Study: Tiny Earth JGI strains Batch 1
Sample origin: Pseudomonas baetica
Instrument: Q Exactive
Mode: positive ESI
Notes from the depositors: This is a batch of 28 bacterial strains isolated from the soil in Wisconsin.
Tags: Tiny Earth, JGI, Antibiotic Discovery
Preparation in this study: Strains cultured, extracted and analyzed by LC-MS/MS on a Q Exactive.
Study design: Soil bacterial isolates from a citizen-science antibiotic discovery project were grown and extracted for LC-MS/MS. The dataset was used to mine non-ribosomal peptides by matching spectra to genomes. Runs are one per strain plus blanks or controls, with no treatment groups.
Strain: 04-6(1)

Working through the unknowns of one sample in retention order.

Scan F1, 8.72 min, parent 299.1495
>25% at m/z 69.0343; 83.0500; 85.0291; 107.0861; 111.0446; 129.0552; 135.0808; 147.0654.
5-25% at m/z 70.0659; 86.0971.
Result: By mass alone: 147.0654 C6H11O4+, 135.0808 C9H11O+, 129.0552 C6H9O3+, 111.0446 C6H7O2+, 107.0861 C8H11+, 86.0971 C5H12N+, 85.0291 C4H5O2+.

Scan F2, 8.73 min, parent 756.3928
>25% at m/z 70.0660 [C4H8N+]; 212.1036 [C9H14N3O3+]; 229.1555 [C11H21N2O3+]; 657.3260; 756.3911 [C35H55N7NaO10+ precursor].
5-25% at m/z 86.0972 [C5H12N+]; 230.1588; 371.7688; 556.2731; 613.2961 [C28H42N6NaO8+].
Result: Best ion formula, uncertain: C35H55N7NaO10+. Another ion of the same compound would help confirm this. Confidence 0.82.

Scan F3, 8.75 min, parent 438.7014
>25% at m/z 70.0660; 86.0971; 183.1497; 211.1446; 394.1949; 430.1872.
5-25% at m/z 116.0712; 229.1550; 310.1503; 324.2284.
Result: By mass alone: 116.0712 C5H10NO2+, 86.0971 C5H12N+.

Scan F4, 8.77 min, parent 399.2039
>25% at m/z 70.0660 [C4H8N+]; 109.0766 [C6H9N2+]; 217.1341 [C13H17N2O+].
5-25% at m/z 72.0816 [C4H10N+]; 86.0971 [C5H12N+]; 120.0812 [C8H10N+]; 206.1290 [C11H16N3O+]; 245.1289 [C14H17N2O2+]; 275.1394 [C15H19N2O3+]; 372.1924 [C20H26N3O4+].
Result: C21H27N4O4+; most likely C21H26N4O4 as [M+H]+. No structure assigned. A better scan would help confirm this. Confidence 0.72.

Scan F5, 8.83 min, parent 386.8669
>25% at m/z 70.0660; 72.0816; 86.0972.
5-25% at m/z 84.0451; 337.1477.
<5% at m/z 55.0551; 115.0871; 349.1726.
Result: By mass alone: 86.0972 C5H12N+, 84.0451 C4H6NO+.

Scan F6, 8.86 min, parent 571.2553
>25% at m/z 70.0659 [C4H8N+]; 84.0815 [C5H10N+]; 86.0971 [C5H12N+]; 200.1398 [C9H18N3O2+]; 256.1661 [C12H22N3O3+]; 500.2880; 515.2720.
5-25% at m/z 88.0400 [C3H6NO2+]; 120.0812 [C8H10N+]; 129.1026 [C6H13N2O+].
Result: Best ion formula, uncertain: C24H39N6O8S+. The call may need more than this one scan. Confidence 0.72.

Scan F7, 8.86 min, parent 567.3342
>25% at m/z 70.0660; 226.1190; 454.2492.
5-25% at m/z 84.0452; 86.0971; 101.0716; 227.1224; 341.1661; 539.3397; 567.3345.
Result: C26H44N7O7+; most likely C26H43N7O7 as [M+H]+. No structure assigned. Class: Carboxylic acids and derivatives. The selected precursor is its M+1 isotope peak. Confidence 0.90.

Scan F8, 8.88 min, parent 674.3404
>25% at m/z 70.0660 [C4H8N+]; 156.1023 [C8H14NO2+]; 184.0975 [C9H14NO3+]; 199.1082 [C9H15N2O3+]; 227.1033 [C10H15N2O4+].
5-25% at m/z 86.0971 [C5H12N+]; 229.1187 [C10H17N2O4+]; 229.1552 [C11H21N2O3+]; 244.1293 [C10H18N3O4+]; 344.1821 [C15H26N3O6+].
Result: Best ion formula, uncertain: C33H48N5O10+. Confidence 0.66.

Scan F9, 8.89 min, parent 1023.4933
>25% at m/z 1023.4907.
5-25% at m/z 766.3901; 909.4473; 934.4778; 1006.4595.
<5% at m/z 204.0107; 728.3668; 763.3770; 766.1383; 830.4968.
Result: Best ion formula, uncertain: C50H68N10NaO12+. A better scan would help confirm this.

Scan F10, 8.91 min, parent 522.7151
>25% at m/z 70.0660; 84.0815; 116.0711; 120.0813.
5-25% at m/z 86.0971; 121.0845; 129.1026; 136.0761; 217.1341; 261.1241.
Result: By mass alone: 136.0761 C8H10NO+, 129.1026 C6H13N2O+, 120.0813 C8H10N+, 116.0711 C5H10NO2+, 86.0971 C5H12N+, 84.0815 C5H10N+.

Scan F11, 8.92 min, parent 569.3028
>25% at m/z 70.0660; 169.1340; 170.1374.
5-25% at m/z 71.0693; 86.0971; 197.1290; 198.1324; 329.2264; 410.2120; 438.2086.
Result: Best ion formula, uncertain: C26H42N5O9+. The selected precursor is its M+1 isotope peak. Confidence 0.60.

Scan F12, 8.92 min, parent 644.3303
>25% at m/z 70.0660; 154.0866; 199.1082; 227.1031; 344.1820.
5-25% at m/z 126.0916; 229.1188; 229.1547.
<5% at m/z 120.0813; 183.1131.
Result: By mass alone: 154.0866 C8H12NO2+, 126.0916 C7H12NO+.

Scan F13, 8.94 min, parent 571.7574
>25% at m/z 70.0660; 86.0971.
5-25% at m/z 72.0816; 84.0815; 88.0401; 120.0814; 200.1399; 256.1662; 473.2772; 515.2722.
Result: By mass alone: 120.0814 C8H10N+, 88.0401 C3H6NO2+, 86.0971 C5H12N+, 84.0815 C5H10N+.

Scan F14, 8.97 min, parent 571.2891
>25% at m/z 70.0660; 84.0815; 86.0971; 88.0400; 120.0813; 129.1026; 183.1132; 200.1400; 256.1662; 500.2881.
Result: By mass alone: 129.1026 C6H13N2O+, 120.0813 C8H10N+, 88.0400 C3H6NO2+, 86.0971 C5H12N+, 84.0815 C5H10N+.

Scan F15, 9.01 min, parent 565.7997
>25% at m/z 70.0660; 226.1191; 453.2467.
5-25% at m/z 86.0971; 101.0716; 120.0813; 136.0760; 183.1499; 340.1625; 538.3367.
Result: By mass alone: 136.0760 C8H10NO+, 120.0813 C8H10N+, 101.0716 C4H9N2O+, 86.0971 C5H12N+.

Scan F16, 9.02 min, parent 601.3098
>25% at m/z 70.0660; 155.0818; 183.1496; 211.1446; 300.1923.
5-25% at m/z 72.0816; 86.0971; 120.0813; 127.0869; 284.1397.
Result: Best ion formula, uncertain: C30H42N5O8+. The selected precursor is its M+1 isotope peak. Confidence 0.56.

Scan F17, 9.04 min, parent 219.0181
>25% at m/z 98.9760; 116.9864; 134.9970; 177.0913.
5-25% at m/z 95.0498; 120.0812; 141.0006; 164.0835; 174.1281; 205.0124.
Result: Not annotated.

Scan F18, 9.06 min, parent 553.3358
>25% at m/z 70.0659 [C4H8N+]; 86.0971 [C5H12N+]; 183.1497 [C10H19N2O+]; 211.1447 [C11H19N2O2+]; 229.1552 [C11H21N2O3+]; 230.1587; 244.1297 [C10H18N3O4+]; 326.2081 [C16H28N3O4+].
5-25% at m/z 212.1481; 440.1997.
Result: [M+H]+ of C26H44N6O7; a weak lead is CCC(C)C(NC(=O)C(N)CC(N)=O)C(=O)N1CCCC1C(=O)N1CCCC1C(=O)NC(CC(C)C)C(=O)O or something close to it. Class: Polypeptides. Confidence 0.52.
Structure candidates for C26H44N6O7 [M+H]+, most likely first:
CCC(C)C(NC(=O)C(N)CC(N)=O)C(=O)N1CCCC1C(=O)N1CCCC1C(=O)NC(CC(C)C)C(=O)O (13%)
not listed (87%)

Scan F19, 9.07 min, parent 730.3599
>25% at m/z 70.0659 [C4H8N+].
5-25% at m/z 86.0972 [C5H12N+]; 120.0816 [C8H10N+]; 129.1029 [C6H13N2O+]; 183.1499 [C10H19N2O+]; 211.1451 [C11H19N2O2+]; 217.1339 [C13H17N2O+]; 226.1547; 244.1661 [C11H22N3O3+]; 245.1291 [C14H17N2O2+].
Result: C35H52N7O8S+; most likely C35H51N7O8S as [M+H]+. No structure assigned. Class: Polypeptides. A better scan would help confirm this. Confidence 0.87.
Structure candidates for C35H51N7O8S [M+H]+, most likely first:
CSCCC(NC(=O)C1CCC(=O)N1)C(=O)N1CCCC1C(=O)NC(Cc1ccccc1)C(=O)N1CCCC1C(=O)NC(CCCCN)C(=O)O (in silico) (18%)
not listed (82%)

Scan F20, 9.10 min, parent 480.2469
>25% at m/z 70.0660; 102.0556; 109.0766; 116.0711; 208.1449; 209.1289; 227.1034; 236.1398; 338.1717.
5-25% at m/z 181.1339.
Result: By mass alone: 116.0711 C5H10NO2+, 109.0766 C6H9N2+, 102.0556 C4H8NO2+.

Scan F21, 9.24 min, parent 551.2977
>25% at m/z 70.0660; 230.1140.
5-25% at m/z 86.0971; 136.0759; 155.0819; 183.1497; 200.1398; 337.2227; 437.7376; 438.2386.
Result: By mass alone: 155.0819 C7H11N2O2+, 136.0759 C8H10NO+, 86.0971 C5H12N+.

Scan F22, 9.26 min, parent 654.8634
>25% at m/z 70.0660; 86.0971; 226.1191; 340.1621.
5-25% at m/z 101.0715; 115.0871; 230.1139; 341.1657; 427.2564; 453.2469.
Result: By mass alone: 115.0871 C5H11N2O+, 101.0715 C4H9N2O+, 86.0971 C5H12N+.

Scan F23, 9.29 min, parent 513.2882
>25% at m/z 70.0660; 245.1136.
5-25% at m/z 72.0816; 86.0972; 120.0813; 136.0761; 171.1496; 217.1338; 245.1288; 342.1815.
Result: By mass alone: 171.1496 C9H19N2O+, 136.0761 C8H10NO+, 120.0813 C8H10N+, 86.0972 C5H12N+.

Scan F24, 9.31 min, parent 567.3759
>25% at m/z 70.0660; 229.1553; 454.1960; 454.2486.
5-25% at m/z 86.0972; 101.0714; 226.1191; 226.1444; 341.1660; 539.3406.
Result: By mass alone: 101.0714 C4H9N2O+, 86.0972 C5H12N+.

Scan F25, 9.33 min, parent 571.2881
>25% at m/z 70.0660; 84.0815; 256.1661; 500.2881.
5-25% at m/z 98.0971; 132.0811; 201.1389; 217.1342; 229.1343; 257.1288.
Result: By mass alone: 132.0811 C9H10N+, 98.0971 C6H12N+, 84.0815 C5H10N+.

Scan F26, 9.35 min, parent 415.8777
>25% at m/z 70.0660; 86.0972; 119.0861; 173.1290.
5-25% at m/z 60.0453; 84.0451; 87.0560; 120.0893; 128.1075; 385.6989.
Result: By mass alone: 173.1290 C8H17N2O2+, 128.1075 C7H14NO+, 119.0861 C9H11+, 87.0560 C3H7N2O+, 86.0972 C5H12N+, 84.0451 C4H6NO+.

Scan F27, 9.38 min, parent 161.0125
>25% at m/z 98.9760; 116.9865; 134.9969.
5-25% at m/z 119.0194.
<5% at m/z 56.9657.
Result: Reads as magnesium adduct ion (MgC4H9O3S+). Confidence 0.77.

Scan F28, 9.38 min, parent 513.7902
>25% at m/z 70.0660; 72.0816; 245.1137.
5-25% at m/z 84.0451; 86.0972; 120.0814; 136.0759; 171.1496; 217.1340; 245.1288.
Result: By mass alone: 171.1496 C9H19N2O+, 136.0759 C8H10NO+, 120.0814 C8H10N+, 86.0972 C5H12N+, 84.0451 C4H6NO+.

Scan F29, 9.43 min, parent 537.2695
>25% at m/z 70.0660 [C4H8N+]; 229.1553 [C11H21N2O3+]; 424.1853 [C21H27N3NaO5+]; 537.2698 [C27H38N4NaO6+ precursor].
5-25% at m/z 86.0973 [C5H12N+]; 168.1388 [C10H18NO+]; 196.1336 [C11H18NO2+]; 281.1264; 327.1327 [C16H20N2NaO4+].
<5% at m/z 129.1026 [C6H13N2O+].
Result: C27H38N4NaO6+; most likely C27H38N4O6 as [M+Na]+. No structure assigned. Another ion of the same compound would help confirm this. Confidence 0.85.

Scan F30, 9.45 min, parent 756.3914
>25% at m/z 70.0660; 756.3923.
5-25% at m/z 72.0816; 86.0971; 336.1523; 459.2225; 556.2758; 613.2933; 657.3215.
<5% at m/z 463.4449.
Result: By mass alone: 86.0971 C5H12N+.

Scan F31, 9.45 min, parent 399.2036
>25% at m/z 70.0660 [C4H8N+]; 109.0766 [C6H9N2+]; 217.1340 [C13H17N2O+].
5-25% at m/z 72.0816 [C4H10N+]; 116.0711 [C5H10NO2+]; 155.0818 [C7H11N2O2+]; 206.1295 [C11H16N3O+]; 245.1289 [C14H17N2O2+]; 275.1396 [C15H19N2O3+]; 372.1925 [C20H26N3O4+].
Result: C21H27N4O4+; most likely C21H26N4O4 as [M+H]+. No structure assigned. A better scan would help confirm this. Confidence 0.72.

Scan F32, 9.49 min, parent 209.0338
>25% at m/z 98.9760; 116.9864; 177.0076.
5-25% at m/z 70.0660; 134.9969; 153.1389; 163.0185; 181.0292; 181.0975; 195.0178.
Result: Reads as calcium adduct ion (CaC5H13O6+). Confidence 0.86.

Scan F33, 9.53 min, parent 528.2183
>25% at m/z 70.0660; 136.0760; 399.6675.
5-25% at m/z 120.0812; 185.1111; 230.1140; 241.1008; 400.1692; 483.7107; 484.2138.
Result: By mass alone: 136.0760 C8H10NO+, 120.0812 C8H10N+.

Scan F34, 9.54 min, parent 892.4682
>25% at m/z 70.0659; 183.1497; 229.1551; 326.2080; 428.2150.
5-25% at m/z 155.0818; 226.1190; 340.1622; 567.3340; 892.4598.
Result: C45H63N8O11+; most likely C45H62N8O11 as [M+H]+. No structure assigned. The selected precursor is its M+1 isotope peak. Confidence 0.77.
